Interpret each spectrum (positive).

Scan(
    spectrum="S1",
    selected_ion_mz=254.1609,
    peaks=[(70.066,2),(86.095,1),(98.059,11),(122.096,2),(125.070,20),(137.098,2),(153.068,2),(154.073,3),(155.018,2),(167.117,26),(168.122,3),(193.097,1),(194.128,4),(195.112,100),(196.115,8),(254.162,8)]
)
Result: [M+H]+ of C11H19N5O2; a weak lead is Verpacamide A, NC(N)=NCCCC1NC(=O)C2CCCN2C1=O or something close to it. Elutes at 0.3 min.
Structure candidates for C11H19N5O2 [M+H]+, most likely first: Verpacamide A, NC(N)=NCCCC1NC(=O)C2CCCN2C1=O, p=68%; something else, p=32%
Fragment ions: 98.059 C5H8NO+ (loss of C6H12N4O); 125.070 C6H9N2O+ (loss of C5H11N3O); 167.117 C9H15N2O+ (loss of C2H5N3O); 194.128 C10H16N3O+ (loss of CH4N2O); 195.112 C10H15N2O2+ (loss of CH5N3); 254.162 precursor

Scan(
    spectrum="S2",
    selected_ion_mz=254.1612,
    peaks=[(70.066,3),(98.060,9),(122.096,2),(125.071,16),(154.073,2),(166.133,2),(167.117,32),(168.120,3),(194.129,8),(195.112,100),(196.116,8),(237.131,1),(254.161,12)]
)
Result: [M+H]+ of C11H19N5O2; a weak lead is Verpacamide A, NC(N)=NCCCC1NC(=O)C2CCCN2C1=O or something close to it. Elutes at 0.3 min.
Structure candidates for C11H19N5O2 [M+H]+, most likely first: Verpacamide A, NC(N)=NCCCC1NC(=O)C2CCCN2C1=O, p=59%; something else, p=41%
Fragment ions: 98.060 C5H8NO+ (loss of C6H12N4O); 125.071 C6H9N2O+ (loss of C5H11N3O); 167.117 C9H15N2O+ (loss of C2H5N3O); 194.129 C10H16N3O+ (loss of CH4N2O); 195.112 C10H15N2O2+ (loss of CH5N3); 254.161 precursor

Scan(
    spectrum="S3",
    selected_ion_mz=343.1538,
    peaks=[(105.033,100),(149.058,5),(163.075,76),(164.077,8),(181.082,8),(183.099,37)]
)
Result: [M+H]+ of C20H22O5; a weak lead is Di(propylene glycol) dibenzoate, CC(COCC(C)OC(=O)c1ccccc1)OC(=O)c1ccccc1 or something close to it. Elutes at 1.0 min.
Structure candidates for C20H22O5 [M+H]+, most likely first: Di(propylene glycol) dibenzoate, CC(COCC(C)OC(=O)c1ccccc1)OC(=O)c1ccccc1, p=31%; 2-(2-benzoyloxypropoxy)propyl benzoate, CC(COC(=O)c1ccccc1)OCC(C)OC(=O)c1ccccc1, p=20%; 3-(3-benzoyloxypropoxy)propyl benzoate, O=C(OCCCOCCCOC(=O)c1ccccc1)c1ccccc1, p=10%; 3-(2-benzoyloxypropoxy)propyl benzoate, CC(COCCCOC(=O)c1ccccc1)OC(=O)c1ccccc1, p=4%; something else, p=35%
Fragment ions: 105.033 C7H5O+; 149.058 C9H9O2+ (loss of C11H14O3); 163.075 C10H11O2+ (loss of C10H12O3)

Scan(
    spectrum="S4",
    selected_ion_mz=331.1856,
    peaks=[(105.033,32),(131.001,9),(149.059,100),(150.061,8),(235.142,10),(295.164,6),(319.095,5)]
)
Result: [M+Na]+ of C18H28O4; best candidate, uncertain: 2-(2-heptoxyethoxy)ethyl benzoate, CCCCCCCOCCOCCOC(=O)c1ccccc1. A better scan would help confirm this. Elutes at 1.0 min.
Structure candidates for C18H28O4 [M+Na]+, most likely first: 2-(2-heptoxyethoxy)ethyl benzoate, CCCCCCCOCCOCCOC(=O)c1ccccc1, p=52%; something else, p=48%

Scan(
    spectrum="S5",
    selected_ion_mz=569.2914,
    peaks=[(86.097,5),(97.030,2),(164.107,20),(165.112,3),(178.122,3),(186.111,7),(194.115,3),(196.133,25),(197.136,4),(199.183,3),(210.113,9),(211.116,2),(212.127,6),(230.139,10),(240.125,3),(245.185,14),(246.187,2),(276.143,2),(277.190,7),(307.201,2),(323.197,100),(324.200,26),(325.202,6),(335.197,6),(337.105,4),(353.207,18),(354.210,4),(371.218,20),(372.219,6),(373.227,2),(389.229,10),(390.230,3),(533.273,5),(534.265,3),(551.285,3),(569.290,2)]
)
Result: Mass differences fit C12H20O10 to 245.185. Fragments with one fitting formula: 86.097 C5H12N+. Formula: undetermined. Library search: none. Elutes at 2.2 min.

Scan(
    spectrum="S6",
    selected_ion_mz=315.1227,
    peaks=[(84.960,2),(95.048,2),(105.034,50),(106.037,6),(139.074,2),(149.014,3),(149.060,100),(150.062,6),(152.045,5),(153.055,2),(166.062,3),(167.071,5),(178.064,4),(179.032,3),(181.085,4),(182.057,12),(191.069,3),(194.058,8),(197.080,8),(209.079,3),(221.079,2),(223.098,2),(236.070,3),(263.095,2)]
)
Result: [M+H]+ of C18H18O5; probably Diethylene glycol dibenzoate, O=C(OCCOCCOC(=O)c1ccccc1)c1ccccc1 or a near isomer. Elutes at 2.4 min.
Structure candidates for C18H18O5 [M+H]+, most likely first: Diethylene glycol dibenzoate, O=C(OCCOCCOC(=O)c1ccccc1)c1ccccc1, p=44%; something else, p=56%
Fragment ions: 105.034 C7H5O+; 149.060 C9H9O2+ (loss of C9H10O3); 167.071 C9H11O3+ (loss of C9H8O2); 181.085 C10H13O3+ (loss of C8H6O2); 197.080 C10H13O4+ (loss of C8H6O)

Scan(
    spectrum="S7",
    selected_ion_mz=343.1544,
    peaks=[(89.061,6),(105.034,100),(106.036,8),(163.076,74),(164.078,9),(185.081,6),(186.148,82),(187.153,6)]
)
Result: [M+H]+ of C20H22O5; probably Di(propylene glycol) dibenzoate, CC(COCC(C)OC(=O)c1ccccc1)OC(=O)c1ccccc1 or a near isomer. Elutes at 2.5 min.
Structure candidates for C20H22O5 [M+H]+, most likely first: Di(propylene glycol) dibenzoate, CC(COCC(C)OC(=O)c1ccccc1)OC(=O)c1ccccc1, p=50%; 2-(2-benzoyloxypropoxy)propyl benzoate, CC(COC(=O)c1ccccc1)OCC(C)OC(=O)c1ccccc1, p=15%; 3-(2-benzoyloxypropoxy)propyl benzoate, CC(COCCCOC(=O)c1ccccc1)OC(=O)c1ccccc1, p=15%; 3-(3-benzoyloxypropoxy)propyl benzoate, O=C(OCCCOCCCOC(=O)c1ccccc1)c1ccccc1, p=13%; something else, p=7%
Fragment ions: 105.034 C7H5O+; 163.076 C10H11O2+ (loss of C10H12O3); 185.081 C9H13O4+ (loss of C11H10O)

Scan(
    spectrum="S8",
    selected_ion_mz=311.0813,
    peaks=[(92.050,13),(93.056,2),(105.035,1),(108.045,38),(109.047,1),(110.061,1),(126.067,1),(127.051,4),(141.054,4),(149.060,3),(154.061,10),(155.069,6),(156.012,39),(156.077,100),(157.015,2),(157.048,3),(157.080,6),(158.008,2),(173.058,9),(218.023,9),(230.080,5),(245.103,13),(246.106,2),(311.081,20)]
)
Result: Likely Sulfadimethoxine, COc1cc(NS(=O)(=O)c2ccc(N)cc2)nc(OC)n1 (C12H14N4O4S, [M+H]+). Elutes at 3.8 min.
Structure candidates for C12H14N4O4S [M+H]+, most likely first: Sulfadimethoxine, COc1cc(NS(=O)(=O)c2ccc(N)cc2)nc(OC)n1, p=79%; sulphamoprine, COc1cc(OC)nc(NS(=O)(=O)c2ccc(N)cc2)n1, p=9%; Sulfadoxine, COc1ncnc(NS(=O)(=O)c2ccc(N)cc2)c1OC, p=5%; something else, p=7%
Fragment ions: 92.050 C6H6N+ from *c1ccc(N)cc1; 108.045 C6H6NO+; 127.051 C5H7N2O2+ (loss of C7H8N2O2S); 154.061 C6H8N3O2+ from *Nc1cc(OC)nc(OC)n1; 156.012 C6H6NO2S+ from *S(=O)(=O)c1ccc(N)cc1; 156.077 C6H10N3O2+ from *Nc1cc(OC)nc(OC)n1; 218.023 C6H8N3O4S+ from *S(=O)(=O)Nc1cc(OC)nc(OC)n1; 245.103 C12H13N4O2+ (loss of H2O2S); 311.081 precursor

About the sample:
Organism: Homo sapiens
Mass spectrometer: maXis
Preparation in this study: Stool swabs extracted in 1:9 water:ethanol overnight at -20 C; milk extracted with methanol (1:4), resuspended in 1:1 methanol:water. C18 UHPLC, Bruker maXis HD qToF, positive mode MS/MS.
Method: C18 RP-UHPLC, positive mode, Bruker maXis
Material: infant stool
Clinical group: preterm infant
Dataset: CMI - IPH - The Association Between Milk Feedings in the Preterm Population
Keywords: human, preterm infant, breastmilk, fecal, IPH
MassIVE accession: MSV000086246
